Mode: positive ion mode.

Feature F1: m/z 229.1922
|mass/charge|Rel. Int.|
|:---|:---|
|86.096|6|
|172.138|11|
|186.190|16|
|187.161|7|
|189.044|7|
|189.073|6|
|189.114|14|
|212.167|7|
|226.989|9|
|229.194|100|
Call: Mass differences fit NH3 to 212.167. By mass alone: 86.096 C5H12N+. RT 187 s.

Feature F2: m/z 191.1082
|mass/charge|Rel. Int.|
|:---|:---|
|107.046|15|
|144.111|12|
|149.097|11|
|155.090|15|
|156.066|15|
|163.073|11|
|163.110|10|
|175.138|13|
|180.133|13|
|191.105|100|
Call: Best ion formula, uncertain: C12H15O2+. This scan alone may not settle the call. RT 192 s.

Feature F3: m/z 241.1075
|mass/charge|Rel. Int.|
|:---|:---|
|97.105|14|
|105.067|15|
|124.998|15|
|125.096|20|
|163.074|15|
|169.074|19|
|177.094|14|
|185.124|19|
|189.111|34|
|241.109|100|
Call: Best ion formula, uncertain: C12H17O5+. This scan alone may not settle the call. RT 184 s.

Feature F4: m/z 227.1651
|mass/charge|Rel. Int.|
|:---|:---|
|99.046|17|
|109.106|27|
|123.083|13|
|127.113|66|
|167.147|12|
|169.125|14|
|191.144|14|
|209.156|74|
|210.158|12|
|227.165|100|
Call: Best ion formula, uncertain: C13H23O3+. (p = 0.61). RT 178 s.
Peak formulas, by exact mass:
227.165 C13H23O3+ precursor
209.156 C13H21O2+ (loss of H2O)
191.144 C13H19O+ (loss of 2 H2O)
127.113 C8H15O+
99.046 C5H7O2+

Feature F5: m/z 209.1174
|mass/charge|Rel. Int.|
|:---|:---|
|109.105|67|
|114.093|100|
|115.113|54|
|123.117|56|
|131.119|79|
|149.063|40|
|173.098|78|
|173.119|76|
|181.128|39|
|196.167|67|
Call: Mass differences fit 2 H2O to 173.098, C3H2O3 to 123.117. By mass alone: 123.117 C9H15+, 115.113 C7H15O+. RT 193 s.

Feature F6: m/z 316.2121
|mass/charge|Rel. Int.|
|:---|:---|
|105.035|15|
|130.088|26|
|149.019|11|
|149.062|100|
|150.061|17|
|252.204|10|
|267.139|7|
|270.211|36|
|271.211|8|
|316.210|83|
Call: Best ion formula, uncertain: C16H30NO5+. This scan alone may not settle the call. Much of the strong signal is not assigned to this ion. RT 180 s.

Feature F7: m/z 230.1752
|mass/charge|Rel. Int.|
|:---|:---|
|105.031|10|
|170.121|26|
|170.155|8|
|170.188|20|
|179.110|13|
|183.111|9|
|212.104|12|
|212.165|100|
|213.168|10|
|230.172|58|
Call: Mass differences fit H2O to 212.165. Formula candidates: C12H24NO3+, score 0.76. Top candidate: [M+H]+ of C12H23NO3. Under C12H24NO3+: main product ions: 212.165 C12H22NO2+, 170.155 C10H20NO+. RT 205 s.

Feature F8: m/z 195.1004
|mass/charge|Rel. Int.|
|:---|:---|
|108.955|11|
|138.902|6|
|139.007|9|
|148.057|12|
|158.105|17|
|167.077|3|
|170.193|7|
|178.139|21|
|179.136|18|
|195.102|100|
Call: Best ion formula, uncertain: C11H15O3+. This scan alone may not settle the call. RT 202 s.

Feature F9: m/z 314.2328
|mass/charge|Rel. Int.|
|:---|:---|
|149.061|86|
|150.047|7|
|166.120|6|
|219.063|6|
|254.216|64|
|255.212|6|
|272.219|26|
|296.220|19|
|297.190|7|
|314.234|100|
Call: Best ion formula, uncertain: C17H32NO4+. This scan alone may not settle the call. (p = 0.76). RT 195 s.
Peak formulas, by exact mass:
314.234 C17H32NO4+ precursor
296.220 C17H30NO3+ (loss of H2O)
149.061 C9H9O2+

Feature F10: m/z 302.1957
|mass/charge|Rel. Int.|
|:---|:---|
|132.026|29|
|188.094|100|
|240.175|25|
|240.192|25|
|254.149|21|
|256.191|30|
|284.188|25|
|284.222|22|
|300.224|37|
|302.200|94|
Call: Mass differences fit H2O to 284.188, CH2O2 to 256.191. RT 181 s.

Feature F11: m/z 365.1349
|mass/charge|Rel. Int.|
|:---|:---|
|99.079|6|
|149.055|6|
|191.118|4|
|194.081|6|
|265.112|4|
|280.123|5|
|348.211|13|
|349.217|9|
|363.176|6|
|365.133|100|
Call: The ion is C20H22NaO5+. This ion alone may not settle the call. RT 194 s.

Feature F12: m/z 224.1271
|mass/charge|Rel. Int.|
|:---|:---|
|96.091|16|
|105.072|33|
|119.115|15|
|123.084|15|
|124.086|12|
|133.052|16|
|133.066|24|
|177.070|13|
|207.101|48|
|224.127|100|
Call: Best ion formula, uncertain: C12H18NO3+. (p = 0.71). RT 195 s.
Peak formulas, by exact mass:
224.127 C12H18NO3+ precursor
207.101 C12H15O3+ (loss of NH3)
133.066 C9H9O+ (loss of C3H9NO2)
105.072 C8H9+

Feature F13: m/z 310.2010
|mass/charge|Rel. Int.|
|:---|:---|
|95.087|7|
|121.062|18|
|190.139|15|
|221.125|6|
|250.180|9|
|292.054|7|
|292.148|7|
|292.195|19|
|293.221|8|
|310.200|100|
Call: Best ion formula, uncertain: C17H28NO4+. This scan alone may not settle the call. RT 182 s.

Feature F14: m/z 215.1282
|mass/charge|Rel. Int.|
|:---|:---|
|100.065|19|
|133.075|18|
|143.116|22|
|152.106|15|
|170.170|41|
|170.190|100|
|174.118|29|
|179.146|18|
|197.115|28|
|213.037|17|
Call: Best ion formula, uncertain: C11H19O4+. This scan alone may not settle the call. Much of the strong signal is not assigned to this ion. RT 185 s.

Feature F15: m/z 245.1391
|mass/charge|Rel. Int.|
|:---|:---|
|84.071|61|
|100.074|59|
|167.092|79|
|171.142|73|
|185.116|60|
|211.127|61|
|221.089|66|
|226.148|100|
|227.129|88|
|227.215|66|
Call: Mass differences fit H2O to 227.129, C6H6 to 167.092. RT 194 s.

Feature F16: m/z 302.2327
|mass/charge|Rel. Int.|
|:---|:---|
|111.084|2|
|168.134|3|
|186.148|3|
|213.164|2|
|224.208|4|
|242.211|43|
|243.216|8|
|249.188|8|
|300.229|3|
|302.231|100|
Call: Best ion formula, uncertain: C16H32NO4+. (p = 0.60). RT 194 s.
Peak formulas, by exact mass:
302.231 C16H32NO4+ precursor
249.188 C16H25O2+ (loss of 2 H2O + NH3)
242.211 C14H28NO2+ (loss of C2H4O2)
213.164 C16H21+ (loss of H11NO4)
186.148 C10H20NO2+

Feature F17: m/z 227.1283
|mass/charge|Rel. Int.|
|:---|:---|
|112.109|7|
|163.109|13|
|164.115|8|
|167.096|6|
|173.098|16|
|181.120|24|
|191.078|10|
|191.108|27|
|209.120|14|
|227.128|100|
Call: Best ion formula, uncertain: C12H19O4+. RT 191 s.

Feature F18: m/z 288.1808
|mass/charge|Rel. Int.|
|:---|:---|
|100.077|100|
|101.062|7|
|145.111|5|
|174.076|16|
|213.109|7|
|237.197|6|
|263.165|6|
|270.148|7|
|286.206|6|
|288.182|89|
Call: Best ion formula, uncertain: C14H26NO5+. This scan alone may not settle the call. (p = 0.72). RT 183 s.
Peak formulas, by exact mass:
288.182 C14H26NO5+ precursor
174.076 C7H12NO4+
100.077 C5H10NO+
Structure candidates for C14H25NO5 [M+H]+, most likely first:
13% O=C(O)CCCCCCCC(=O)NCCCCC(=O)O (in silico)
87% not listed

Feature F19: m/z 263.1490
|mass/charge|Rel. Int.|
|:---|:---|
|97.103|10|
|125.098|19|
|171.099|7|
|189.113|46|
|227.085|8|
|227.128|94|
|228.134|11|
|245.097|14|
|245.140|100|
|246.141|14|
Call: A weak lead: MG 9:1;O2, C12H22O6, [M+H]+. (p = 0.50). RT 180 s.
Peak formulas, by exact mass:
245.140 C12H21O5+ (loss of H2O)
227.128 C12H19O4+ (loss of 2 H2O)
189.113 C9H17O4+ (loss of C3H6O2)
97.103 C7H13+

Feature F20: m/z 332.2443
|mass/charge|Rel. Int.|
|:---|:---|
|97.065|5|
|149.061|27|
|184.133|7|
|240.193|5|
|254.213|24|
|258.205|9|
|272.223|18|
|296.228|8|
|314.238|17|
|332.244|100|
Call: Best ion formula, uncertain: C17H34NO5+. This scan alone may not settle the call. (p = 0.69). RT 191 s.
Peak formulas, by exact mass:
332.244 C17H34NO5+ precursor
272.223 C15H30NO3+ (loss of C2H4O2)
258.205 C14H28NO3+ (loss of C3H6O2)
254.213 C15H28NO2+ (loss of C2H6O3)
184.133 C10H18NO2+
149.061 C9H9O2+
97.065 C6H9O+

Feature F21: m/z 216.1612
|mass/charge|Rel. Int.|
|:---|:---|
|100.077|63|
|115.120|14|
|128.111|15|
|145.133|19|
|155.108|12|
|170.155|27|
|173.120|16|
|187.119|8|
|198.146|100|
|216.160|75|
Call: The ion is C11H22NO3+. This scan alone may not settle the call. RT 194 s.

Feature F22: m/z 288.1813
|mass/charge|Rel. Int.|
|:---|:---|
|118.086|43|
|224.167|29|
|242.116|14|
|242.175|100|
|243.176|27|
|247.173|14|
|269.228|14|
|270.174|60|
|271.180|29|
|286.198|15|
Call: Best ion formula, uncertain: C14H26NO5+. (p = 0.71). RT 205 s.
Peak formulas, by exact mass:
242.175 C13H24NO3+ (loss of CH2O2)
224.167 C13H22NO2+ (loss of CH2O2 + H2O)
118.086 C5H12NO2+

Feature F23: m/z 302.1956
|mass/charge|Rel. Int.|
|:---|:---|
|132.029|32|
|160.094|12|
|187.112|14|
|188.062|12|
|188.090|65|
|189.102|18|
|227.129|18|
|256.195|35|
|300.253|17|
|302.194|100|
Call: Best ion formula, uncertain: C15H28NO5+. RT 203 s.

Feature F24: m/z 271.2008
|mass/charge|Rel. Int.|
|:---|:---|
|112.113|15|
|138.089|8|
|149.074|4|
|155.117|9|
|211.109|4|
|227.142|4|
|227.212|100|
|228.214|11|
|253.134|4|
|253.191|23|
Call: Best ion formula, uncertain: C14H27N2O3+. (p = 0.63). RT 184 s.
Peak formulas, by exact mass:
253.191 C14H25N2O2+ (loss of H2O)
227.212 C13H27N2O+ (loss of CO2)
155.117 C8H15N2O+
112.113 C7H14N+

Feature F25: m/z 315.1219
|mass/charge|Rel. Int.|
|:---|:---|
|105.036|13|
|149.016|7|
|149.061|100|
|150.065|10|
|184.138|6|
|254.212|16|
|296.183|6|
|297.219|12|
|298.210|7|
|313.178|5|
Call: [M+H]+ of C18H18O5; a weak lead is Diethylene glycol dibenzoate, O=C(OCCOCCOC(=O)c1ccccc1)c1ccccc1 or something close to it. (p = 0.58). RT 186 s.
Peak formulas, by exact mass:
149.061 C9H9O2+
Structure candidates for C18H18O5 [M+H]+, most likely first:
43% Diethylene glycol dibenzoate, O=C(OCCOCCOC(=O)c1ccccc1)c1ccccc1
57% not listed

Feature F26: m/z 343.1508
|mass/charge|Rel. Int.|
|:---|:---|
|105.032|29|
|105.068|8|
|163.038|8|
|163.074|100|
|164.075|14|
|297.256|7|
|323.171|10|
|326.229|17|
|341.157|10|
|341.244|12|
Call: [M+H]+ of C20H22O5; probably Di(propylene glycol) dibenzoate, CC(COCC(C)OC(=O)c1ccccc1)OC(=O)c1ccccc1 or a near isomer. Class: Benzene and substituted derivatives. (p = 0.75). RT 204 s.
Peak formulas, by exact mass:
163.074 C10H11O2+
163.038 C9H7O3+
105.032 C7H5O+
Structure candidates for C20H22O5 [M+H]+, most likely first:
43% Di(propylene glycol) dibenzoate, CC(COCC(C)OC(=O)c1ccccc1)OC(=O)c1ccccc1
5% 2-(2-benzoyloxypropoxy)propyl benzoate, CC(COC(=O)c1ccccc1)OCC(C)OC(=O)c1ccccc1
4% 3-(3-benzoyloxypropoxy)propyl benzoate, O=C(OCCCOCCCOC(=O)c1ccccc1)c1ccccc1
48% not listed

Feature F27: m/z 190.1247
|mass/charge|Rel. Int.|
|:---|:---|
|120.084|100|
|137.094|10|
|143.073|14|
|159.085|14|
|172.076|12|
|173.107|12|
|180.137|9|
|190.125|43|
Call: Formula candidates: C9H20NOS+, score 0.23. RT 179 s.

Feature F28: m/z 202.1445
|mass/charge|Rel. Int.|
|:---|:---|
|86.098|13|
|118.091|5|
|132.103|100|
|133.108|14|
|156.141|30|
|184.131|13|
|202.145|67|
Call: Likely formula C10H19NO3 ([M+H]+, ion C10H20NO3+). Class: Carboxylic acids and derivatives. This scan alone may not settle the call. (p = 0.92). RT 195 s.
Peak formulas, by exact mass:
202.145 C10H20NO3+ precursor
132.103 C6H14NO2+ (loss of C4H6O)
Structure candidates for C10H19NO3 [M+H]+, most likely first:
10% C4:0 N-Acyl Leucine, CCCC(=O)NC(CC(C)C)C(=O)O
90% not listed

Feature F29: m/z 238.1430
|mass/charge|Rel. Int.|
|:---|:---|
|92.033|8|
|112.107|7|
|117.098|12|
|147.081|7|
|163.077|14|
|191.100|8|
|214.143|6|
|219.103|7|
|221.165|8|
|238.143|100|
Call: Best ion formula, uncertain: C13H20NO3+. RT 195 s.

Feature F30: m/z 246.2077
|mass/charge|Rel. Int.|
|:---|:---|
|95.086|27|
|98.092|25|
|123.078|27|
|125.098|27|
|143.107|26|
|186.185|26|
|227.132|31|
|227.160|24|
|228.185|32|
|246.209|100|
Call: Best ion formula, uncertain: C13H28NO3+. This scan alone may not settle the call. RT 179 s.

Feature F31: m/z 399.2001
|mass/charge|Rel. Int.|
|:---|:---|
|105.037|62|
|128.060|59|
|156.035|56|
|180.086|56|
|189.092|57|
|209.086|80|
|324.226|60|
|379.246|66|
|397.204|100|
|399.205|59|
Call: The ion is C18H32NaO8+. This ion alone may not settle the call. RT 189 s.

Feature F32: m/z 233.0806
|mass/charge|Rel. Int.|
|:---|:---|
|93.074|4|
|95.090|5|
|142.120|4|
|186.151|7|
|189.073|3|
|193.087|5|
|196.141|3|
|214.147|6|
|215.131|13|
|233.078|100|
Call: Best ion formula, uncertain: C11H14NaO4+. This ion alone may not settle the call. RT 189 s.

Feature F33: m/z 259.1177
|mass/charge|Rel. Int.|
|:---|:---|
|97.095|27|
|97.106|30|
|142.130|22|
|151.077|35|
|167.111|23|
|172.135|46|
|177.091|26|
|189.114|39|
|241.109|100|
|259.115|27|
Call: Mass differences fit H2O to 241.109. RT 184 s.

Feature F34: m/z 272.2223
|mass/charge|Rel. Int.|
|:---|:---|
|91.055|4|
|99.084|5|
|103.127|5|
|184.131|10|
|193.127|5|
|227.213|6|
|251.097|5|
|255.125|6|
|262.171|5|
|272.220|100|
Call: Best ion formula, uncertain: C15H30NO3+. This scan alone may not settle the call. RT 190 s.

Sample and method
Species: Homo sapiens
Acquired on: maXis
Study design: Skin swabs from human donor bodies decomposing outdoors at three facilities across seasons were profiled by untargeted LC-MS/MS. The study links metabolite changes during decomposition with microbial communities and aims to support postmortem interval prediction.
Sample metadata: treatment: decomposition of donor body outdoors; method: reverse phase C18, positive ESI, maXis II; clinical group: deceased; material: skin swab; extract: 80% methanol
Data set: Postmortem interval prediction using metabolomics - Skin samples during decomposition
